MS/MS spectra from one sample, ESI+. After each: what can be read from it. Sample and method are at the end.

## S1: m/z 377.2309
	200.1295; 1.00 <C10H18NO3+>
	323.2001; 0.66 <C17H27N2O4+ (3 H2O lost)>
	164.1079; 0.50 <C10H14NO+>
	149.0603; 0.44 <C9H9O2+>
	166.1236; 0.27 <C10H16NO+>
	214.1469; 0.22
	182.1176; 0.21 <C10H16NO2+>
	86.0954; 0.19 <C5H12N+>
	105.0320; 0.14 <C7H5O+>
	324.2036; 0.11
	201.1236; 0.10 <C9H17N2O3+>
	178.1233; 0.10 <C11H16NO+>
	321.1850; 0.08
	341.2105; 0.08 <C17H29N2O5+ (2 H2O lost)>
C17H33N2O7+; most likely C17H32N2O7 as [M+H]+. No structure assigned. Retention 2.4 min.

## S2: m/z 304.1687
	159.0930; 1.00 <C10H11N2+>
	188.0730; 0.61
	124.0874; 0.48 <C6H10N3+>
	132.0811; 0.40 <C9H10N+>
	123.0800; 0.38 <C8H11O+>
	144.0816; 0.34 <C10H10N+>
	204.0458; 0.33
	241.1102; 0.28
	148.0514; 0.20 <C7H6N3O+>
	130.0665; 0.19 <C9H8N+>
	184.0082; 0.19
	170.0625; 0.18
	136.0403; 0.15 <C7H6NO2+>
	146.0602; 0.14 <C9H8NO+>
[M+H]+ of C16H21N3O3; a weak lead is Val-trp, CC(C)C(N)C(=O)NC(Cc1c[nH]c2ccccc12)C(=O)O or something close to it. Retention 2.7 min.
Structure candidates for C16H21N3O3 [M+H]+, most likely first: Val-trp, CC(C)C(N)C(=O)NC(Cc1c[nH]c2ccccc12)C(=O)O 16%; tryptophylvaline, CC(C)C(NC(=O)C(N)Cc1c[nH]c2ccccc12)C(=O)O 6%; 2-(2-aminopentanoylamino)-3-(1H-indol-3-yl)propanoic acid, CCCC(N)C(=O)NC(Cc1c[nH]c2ccccc12)C(=O)O 4%; something else 74%

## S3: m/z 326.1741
	116.0714; 1.00 <C5H10NO2+>
	183.1146; 0.76
	84.0429; 0.18 <C4H6NO+>
	70.0639; 0.18 <C4H8N+>
	72.0798; 0.17 <C4H10N+>
	138.0915; 0.08 <C8H12NO+>
	136.0771; 0.07 <C8H10NO+>
	89.0598; 0.06 <C4H9O2+>
	120.0820; 0.05 <C8H10N+>
	117.0746; 0.04
	84.0819; 0.04
	184.1194; 0.04
	155.1187; 0.04
	119.0480; 0.03
Ion formula probably C15H24N3O5+. Retention 2.7 min.

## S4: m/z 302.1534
	159.0933; 1.00 <C10H11N2+>
	142.1238; 0.96 <C8H16NO+>
	132.0820; 0.33 <C9H10N+>
	130.0663; 0.14 <C9H8N+>
	160.0982; 0.12
	170.0623; 0.12
	143.1274; 0.09
	124.1128; 0.09 <C8H14N+>
	142.0676; 0.08
	114.0542; 0.08 <C5H8NO2+>
	116.0705; 0.07 <C5H10NO2+>
	144.0843; 0.06
	171.0821; 0.05 <C12H11O+>
	285.1260; 0.05 <C16H17N2O3+ (NH3 lost)>
[M+H]+ of C16H19N3O3; probably trp-pro, NC(Cc1c[nH]c2ccccc12)C(=O)N1CCCC1C(=O)O or a near isomer. Likely class: Carboxylic acids and derivatives. Retention 2.9 min.
Structure candidates for C16H19N3O3 [M+H]+, most likely first: trp-pro, NC(Cc1c[nH]c2ccccc12)C(=O)N1CCCC1C(=O)O 82%; something else 18%

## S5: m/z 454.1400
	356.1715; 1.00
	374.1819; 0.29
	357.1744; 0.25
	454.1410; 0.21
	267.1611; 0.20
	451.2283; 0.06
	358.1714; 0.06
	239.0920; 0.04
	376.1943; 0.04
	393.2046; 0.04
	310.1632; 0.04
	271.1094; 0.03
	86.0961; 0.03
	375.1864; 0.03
Formula candidates: C17H28NO11S+ (score 0.28, explains 82%). Mass differences fit SO3 to 374.1819. Retention 3.1 min.

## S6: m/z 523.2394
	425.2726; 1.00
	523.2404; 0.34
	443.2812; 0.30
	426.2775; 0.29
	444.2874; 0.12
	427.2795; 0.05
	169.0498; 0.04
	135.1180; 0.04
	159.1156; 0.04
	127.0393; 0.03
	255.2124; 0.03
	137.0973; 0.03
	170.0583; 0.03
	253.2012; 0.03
Formula candidates: C27H41O6P2+ (score 0.31, explains 88%); C27H39O8S+ (score 0.15, explains 85%). Mass differences fit SO3 to 443.2812. Retention 4.5 min.

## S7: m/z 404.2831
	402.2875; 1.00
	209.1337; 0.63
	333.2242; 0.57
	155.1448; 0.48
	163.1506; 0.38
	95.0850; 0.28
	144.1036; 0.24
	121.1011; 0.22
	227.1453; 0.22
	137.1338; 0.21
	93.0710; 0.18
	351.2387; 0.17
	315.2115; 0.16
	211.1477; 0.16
Small ions: 155.1448 C10H19O+, 144.1036 C7H14NO2+, 137.1338 C10H17+, 93.0710 C7H9+. Retention 4.6 min.

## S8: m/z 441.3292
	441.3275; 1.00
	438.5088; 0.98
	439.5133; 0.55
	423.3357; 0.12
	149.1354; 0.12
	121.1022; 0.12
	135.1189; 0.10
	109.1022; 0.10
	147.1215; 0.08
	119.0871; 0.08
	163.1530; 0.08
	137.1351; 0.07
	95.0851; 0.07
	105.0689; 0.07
Small ions: 121.1022 C9H13+, 109.1022 C8H13+. Retention 8.3 min.

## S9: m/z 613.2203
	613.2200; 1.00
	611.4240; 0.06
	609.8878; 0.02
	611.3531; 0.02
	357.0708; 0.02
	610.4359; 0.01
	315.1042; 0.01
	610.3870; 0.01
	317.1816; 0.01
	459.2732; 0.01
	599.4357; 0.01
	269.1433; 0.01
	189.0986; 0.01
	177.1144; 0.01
No confident match or formula. Retention 8.4 min.

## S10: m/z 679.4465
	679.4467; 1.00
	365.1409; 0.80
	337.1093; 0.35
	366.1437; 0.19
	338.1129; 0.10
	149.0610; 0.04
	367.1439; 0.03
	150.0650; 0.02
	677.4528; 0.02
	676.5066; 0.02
Formula candidates: C38H63O10+ (score 0.19, explains 78%). Retention 8.7 min.

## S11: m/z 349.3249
	331.3145; 1.00 <C22H39N2+ (H2O lost)>
	349.3243; 0.76 <precursor>
	332.3199; 0.22
	135.0915; 0.21 <C8H11N2+>
	136.0996; 0.17
	163.1216; 0.05 <C10H15N2+>
C22H41N2O+; most likely C22H40N2O as [M+H]+. No structure assigned. Retention 9.2 min.

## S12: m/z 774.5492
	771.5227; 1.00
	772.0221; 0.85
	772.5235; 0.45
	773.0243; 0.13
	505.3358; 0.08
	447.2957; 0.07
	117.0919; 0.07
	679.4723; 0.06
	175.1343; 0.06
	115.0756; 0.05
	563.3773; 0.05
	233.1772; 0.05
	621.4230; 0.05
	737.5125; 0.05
Ion formula probably C43H78NNaO7P+. Another ion of the same compound would help confirm this. Retention 9.8 min.

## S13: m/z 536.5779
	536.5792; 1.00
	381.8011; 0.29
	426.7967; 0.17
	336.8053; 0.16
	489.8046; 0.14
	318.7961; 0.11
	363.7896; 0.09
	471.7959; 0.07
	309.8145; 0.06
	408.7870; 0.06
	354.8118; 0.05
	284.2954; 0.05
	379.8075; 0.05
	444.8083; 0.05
Reads as inorganic or metal-containing ion. Retention 12.0 min.

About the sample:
Source: Homo sapiens
MS platform: maXis
Preparation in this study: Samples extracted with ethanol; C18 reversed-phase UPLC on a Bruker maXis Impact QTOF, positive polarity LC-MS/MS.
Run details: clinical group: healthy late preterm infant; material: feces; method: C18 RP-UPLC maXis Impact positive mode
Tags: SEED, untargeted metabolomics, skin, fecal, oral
